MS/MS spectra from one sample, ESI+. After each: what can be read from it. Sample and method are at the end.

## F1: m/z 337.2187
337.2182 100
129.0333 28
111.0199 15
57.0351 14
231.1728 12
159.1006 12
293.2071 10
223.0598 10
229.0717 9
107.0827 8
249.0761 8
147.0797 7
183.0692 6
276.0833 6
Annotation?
The ion is C18H34NaO2S+. Another ion of the same compound would help confirm this. Observed at 899 s.

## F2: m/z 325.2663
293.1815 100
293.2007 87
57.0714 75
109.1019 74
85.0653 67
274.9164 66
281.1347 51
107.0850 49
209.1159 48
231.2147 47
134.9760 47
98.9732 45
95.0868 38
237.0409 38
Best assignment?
Not annotated. Observed at 897 s.

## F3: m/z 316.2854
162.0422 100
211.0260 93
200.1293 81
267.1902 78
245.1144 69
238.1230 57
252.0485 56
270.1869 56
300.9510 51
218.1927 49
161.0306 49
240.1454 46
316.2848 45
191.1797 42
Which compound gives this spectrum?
Ion formula probably C18H38NO3+. Much of the strong signal is not assigned to this ion. Observed at 899 s.

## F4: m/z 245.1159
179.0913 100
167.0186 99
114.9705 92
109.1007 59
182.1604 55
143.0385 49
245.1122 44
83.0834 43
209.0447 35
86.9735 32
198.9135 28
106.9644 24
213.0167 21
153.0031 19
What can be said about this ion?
Not annotated. Observed at 904 s.

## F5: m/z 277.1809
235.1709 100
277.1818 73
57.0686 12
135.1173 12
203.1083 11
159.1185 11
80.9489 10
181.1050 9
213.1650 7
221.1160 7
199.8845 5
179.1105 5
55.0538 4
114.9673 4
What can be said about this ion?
Losses from the precursor: C2H2O to 235.1709. Ion formula probably C17H25O3+. A better scan would help confirm this. Observed at 906 s.

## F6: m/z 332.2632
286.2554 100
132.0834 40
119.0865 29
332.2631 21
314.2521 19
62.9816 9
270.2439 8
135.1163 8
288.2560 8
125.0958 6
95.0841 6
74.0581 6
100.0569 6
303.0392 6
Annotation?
Losses from the precursor: H2O to 314.2521, CH2O2 to 286.2554. [M+H]+ of C18H37NO2S; probably CCCCCCCCCCCCCNC(CCSC)C(=O)O or a near isomer. Likely class: Carboxylic acids and derivatives. Estimated probability 0.74. Observed at 897 s.
Possible structures for C18H37NO2S [M+H]+ (probability): CCCCCCCCCCCCCNC(CCSC)C(=O)O (21%); CCCCCCCCCCCCNC(CCSCC)C(=O)O (in silico) (3%); something else (76%)

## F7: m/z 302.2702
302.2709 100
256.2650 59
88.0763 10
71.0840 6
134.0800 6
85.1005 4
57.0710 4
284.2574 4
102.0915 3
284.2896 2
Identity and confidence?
Losses from the precursor: CH2O2 to 256.2650. Ion C17H36NO3+, likely [M+H]+ of C17H35NO3; structure open. A better scan would help confirm this. Estimated probability 0.78. Observed at 902 s.

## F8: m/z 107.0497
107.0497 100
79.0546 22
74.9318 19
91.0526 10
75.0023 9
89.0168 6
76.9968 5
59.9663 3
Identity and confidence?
Losses from the precursor: CO to 79.0546. The ion is C7H7O+. Observed at 914 s.

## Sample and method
Sample origin: Mus musculus
Acquired on: 6545 Q-TOF LC/MS
Preparation in this study: BALF extracted with chloroform-methanol-water (1:3:1); Agilent 6545 Q-TOF, Poroshell 120 SB-C18 reversed-phase column, positive ESI mode, MS1 threshold 1E4, MS2 1E3.
Study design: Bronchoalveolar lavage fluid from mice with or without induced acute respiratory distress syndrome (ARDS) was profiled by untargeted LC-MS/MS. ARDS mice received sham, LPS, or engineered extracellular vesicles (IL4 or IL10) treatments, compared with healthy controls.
Extract: chloroform-methanol-water (1:3:1)
Health: ARDS
Treatment: ARDS, sham treatment
Material: bronchoalveolar lavage fluid
Latitude and longitude as deposited: 40.00 N, 83.02 W
Dataset: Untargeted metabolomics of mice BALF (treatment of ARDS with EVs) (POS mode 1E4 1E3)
Tags: BALF, Mouse, ARDS, lung inflammation, Extracellular vesicles
